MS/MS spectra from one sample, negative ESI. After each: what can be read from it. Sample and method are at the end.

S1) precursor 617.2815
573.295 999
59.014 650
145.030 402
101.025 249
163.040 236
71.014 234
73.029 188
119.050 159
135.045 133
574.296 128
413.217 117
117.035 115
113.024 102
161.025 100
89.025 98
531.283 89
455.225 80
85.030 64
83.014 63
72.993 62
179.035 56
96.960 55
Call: Ion C29H45O14-, likely [M-H]- of C29H46O14; structure open. (p = 0.83). Collision energy 27.5.

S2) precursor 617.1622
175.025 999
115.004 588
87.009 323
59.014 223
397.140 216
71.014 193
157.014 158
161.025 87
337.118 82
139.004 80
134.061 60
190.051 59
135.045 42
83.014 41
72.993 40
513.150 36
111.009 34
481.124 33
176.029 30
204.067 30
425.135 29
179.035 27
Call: By mass alone: 115.004 C4H3O4-, 87.009 C3H3O3-, 59.014 C2H3O2-. Collision energy 27.5.

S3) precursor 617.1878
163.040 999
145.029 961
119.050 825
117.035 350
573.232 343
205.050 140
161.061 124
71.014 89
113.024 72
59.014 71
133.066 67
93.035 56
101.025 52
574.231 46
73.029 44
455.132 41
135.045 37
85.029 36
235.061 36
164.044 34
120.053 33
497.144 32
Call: Fragment formulas: 163.040 C9H7O3-, 145.029 C9H5O2-, 119.050 C8H7O-. Ion C30H33O14-, likely [M-H]- of C30H34O14; structure open. Class: Cinnamic acids and derivatives. (p = 0.85). Collision energy 27.5.

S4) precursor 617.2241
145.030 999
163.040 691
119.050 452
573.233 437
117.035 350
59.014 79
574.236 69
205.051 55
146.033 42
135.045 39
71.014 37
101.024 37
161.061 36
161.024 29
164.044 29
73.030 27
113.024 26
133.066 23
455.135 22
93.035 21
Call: Ion C31H37O13-, likely [M-H]- of C31H38O13; structure open. (p = 0.88). Collision energy 27.5.

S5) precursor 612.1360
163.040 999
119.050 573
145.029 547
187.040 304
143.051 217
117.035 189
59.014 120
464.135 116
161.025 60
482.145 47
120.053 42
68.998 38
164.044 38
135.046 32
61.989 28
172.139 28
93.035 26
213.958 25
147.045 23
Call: By mass alone: 119.050 C8H7O-, 59.014 C2H3O2-. Collision energy 27.5.

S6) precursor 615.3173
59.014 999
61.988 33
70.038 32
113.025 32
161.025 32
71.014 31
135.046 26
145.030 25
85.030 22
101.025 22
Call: By mass alone: 59.014 C2H3O2-. Candidate ion formulas, none certain: C34H47O10- 0.81. The first would be C34H48O10 as [M-H]-. Collision energy 27.5.

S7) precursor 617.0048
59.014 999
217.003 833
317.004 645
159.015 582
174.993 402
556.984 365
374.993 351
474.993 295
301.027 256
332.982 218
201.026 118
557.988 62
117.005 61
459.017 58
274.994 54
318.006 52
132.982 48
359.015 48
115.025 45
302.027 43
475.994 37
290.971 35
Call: Precursor loses C2H4O2 to 556.984. By mass alone: 59.014 C2H3O2-. Collision energy 27.5.

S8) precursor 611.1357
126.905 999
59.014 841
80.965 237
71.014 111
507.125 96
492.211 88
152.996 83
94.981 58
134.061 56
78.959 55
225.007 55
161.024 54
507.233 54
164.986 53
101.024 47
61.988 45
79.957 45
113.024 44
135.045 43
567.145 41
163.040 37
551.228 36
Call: By mass alone: 134.061 C8H8NO-, 71.014 C3H3O2-, 59.014 C2H3O2-. Collision energy 27.5.

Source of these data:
Species named by the depositors: Perilla frutescens
Instrument: Q Exactive
Project: Reference metabolome of Perilla frutescens, several tissues, redundant spectra removed
